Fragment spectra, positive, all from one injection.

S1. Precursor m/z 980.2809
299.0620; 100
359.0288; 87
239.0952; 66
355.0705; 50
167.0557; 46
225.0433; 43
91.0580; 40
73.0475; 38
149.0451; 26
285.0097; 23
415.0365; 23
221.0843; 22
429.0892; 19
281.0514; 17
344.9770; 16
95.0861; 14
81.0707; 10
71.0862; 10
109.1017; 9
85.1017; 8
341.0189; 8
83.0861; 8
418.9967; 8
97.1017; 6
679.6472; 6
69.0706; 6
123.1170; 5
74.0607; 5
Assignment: Small ions: 149.0451 C5H9O5+, 123.1170 C9H15+, 109.1017 C8H13+, 97.1017 C7H13+, 95.0861 C7H11+, 85.1017 C6H13+, 83.0861 C6H11+, 81.0707 C6H9+, 71.0862 C5H11+, 69.0706 C5H9+. Retention time: 1039 s.

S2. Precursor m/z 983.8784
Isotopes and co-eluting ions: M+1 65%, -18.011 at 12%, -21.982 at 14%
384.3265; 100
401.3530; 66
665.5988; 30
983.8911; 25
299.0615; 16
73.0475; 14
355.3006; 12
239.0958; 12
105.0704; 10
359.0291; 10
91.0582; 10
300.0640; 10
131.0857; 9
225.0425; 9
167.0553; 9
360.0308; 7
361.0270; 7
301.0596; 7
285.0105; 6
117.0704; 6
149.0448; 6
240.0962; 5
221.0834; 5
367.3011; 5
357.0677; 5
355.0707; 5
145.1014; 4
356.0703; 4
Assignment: Small ions: 131.0857 C10H11+, 117.0704 C9H9+, 105.0704 C8H9+. Retention time: 1040 s.

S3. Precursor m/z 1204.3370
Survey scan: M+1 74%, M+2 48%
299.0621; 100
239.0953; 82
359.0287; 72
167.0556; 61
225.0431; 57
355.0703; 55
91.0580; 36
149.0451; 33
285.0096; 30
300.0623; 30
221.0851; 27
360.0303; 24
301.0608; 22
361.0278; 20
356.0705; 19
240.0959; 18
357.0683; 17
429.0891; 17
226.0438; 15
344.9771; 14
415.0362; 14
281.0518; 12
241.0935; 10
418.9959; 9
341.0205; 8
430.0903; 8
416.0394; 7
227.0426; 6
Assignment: Small ions: 149.0451 C5H9O5+. Retention time: 1040 s.

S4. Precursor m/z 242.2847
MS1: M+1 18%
242.2845; 100 <C16H36N+ (precursor)>
142.1593; 3 <C9H20N+>
186.2219; 2 <C12H28N+ (loss of C4H8)>
184.2069; 1 <C12H26N+ (loss of C4H10)>
Assignment: [M]+ of C16H36N; probably Tetrabutylammonium, CCCC[N+](CCCC)(CCCC)CCCC or a near isomer. Likely class: Organonitrogen compounds. Confidence 0.88. Retention time: 1042 s.
Possible structures for C16H36N [M]+ (probability): Tetrabutylammonium, CCCC[N+](CCCC)(CCCC)CCCC: 48%; other: 52%

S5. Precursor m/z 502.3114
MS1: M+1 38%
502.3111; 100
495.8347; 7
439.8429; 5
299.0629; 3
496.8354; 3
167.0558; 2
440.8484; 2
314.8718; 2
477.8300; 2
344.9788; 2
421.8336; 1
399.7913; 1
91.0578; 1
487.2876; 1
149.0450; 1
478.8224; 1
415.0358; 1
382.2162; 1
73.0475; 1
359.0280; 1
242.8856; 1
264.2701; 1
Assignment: Likely siloxane background ion. Confidence 0.95. Retention time: 1061 s.

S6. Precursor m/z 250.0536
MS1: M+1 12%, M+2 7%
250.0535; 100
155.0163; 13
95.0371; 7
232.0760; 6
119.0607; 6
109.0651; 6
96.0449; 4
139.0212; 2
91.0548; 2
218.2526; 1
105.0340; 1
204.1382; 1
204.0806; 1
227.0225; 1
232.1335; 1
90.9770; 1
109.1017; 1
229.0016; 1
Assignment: Small ions: 109.0651 C7H9O+, 96.0449 C5H6NO+, 91.0548 C7H7+. Possible markers: 91.0548 (benzyl or tropylium). Retention time: 1062 s.

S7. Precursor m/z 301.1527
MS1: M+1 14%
301.1528; 100 <C15H22N2NaO3+ (precursor)>
85.0767; 54 <C4H9N2+>
84.0814; 43 <C5H10N+>
277.1547; 35
70.0658; 33 <C4H8N+>
281.1461; 18
190.0869; 17 <C11H12NO2+>
261.1404; 15
56.0502; 11 <C3H6N+>
241.1344; 11 <C15H17N2O+ (loss of H5NaO2)>
218.0789; 10 <C10H13NNaO3+ (loss of C5H9N)>
97.0112; 8
229.1020; 8
58.0658; 7 <C3H8N+>
240.2328; 7
201.1006; 6 <C10H14N2NaO+>
208.0980; 5 <C11H14NO3+ (loss of C4H8NNa)>
57.0706; 5 <C4H9+>
104.0711; 5 <C4H10NO2+>
259.1447; 4 <C15H19N2O2+ (loss of H3NaO)>
198.0725; 4
87.0922; 4 <C4H11N2+>
216.0846; 4
71.0737; 4
187.0919; 3
86.0971; 3 <C5H12N+>
60.9427; 3
243.1297; 3
Assignment: Best ion formula, uncertain: C15H22N2NaO3+. The call may need more than this one scan. Confidence 0.79. Retention time: 1068 s.
Possible structures for C15H22N2O3 [M+Na]+ (probability): H-Leu-Phe-OH, CC(C)CC(N)C(=O)NC(Cc1ccccc1)C(=O)O: 4%; H-Ile-Phe, CCC(C)C(N)C(=O)NC(Cc1ccccc1)C(=O)O: 4%; Phenylalanylisoleucine, CCC(C)C(NC(=O)C(N)Cc1ccccc1)C(=O)O: 4%; other: 88%

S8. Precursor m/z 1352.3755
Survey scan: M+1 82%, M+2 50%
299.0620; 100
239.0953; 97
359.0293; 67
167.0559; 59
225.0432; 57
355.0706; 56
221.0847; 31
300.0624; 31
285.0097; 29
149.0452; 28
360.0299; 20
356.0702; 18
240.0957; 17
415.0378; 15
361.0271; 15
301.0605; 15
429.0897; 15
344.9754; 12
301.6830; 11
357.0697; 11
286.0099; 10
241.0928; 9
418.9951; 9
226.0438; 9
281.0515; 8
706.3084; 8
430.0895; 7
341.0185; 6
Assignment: Likely siloxane background ion. Confidence 0.95. Retention time: 1069 s.

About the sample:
Species: Danio rerio
MS platform: Thermo Q Exactive HF-X Orbitrap
Time: 4 weeks
Method: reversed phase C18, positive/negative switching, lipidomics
Material: muscle
Genotype: tango2 mutant
This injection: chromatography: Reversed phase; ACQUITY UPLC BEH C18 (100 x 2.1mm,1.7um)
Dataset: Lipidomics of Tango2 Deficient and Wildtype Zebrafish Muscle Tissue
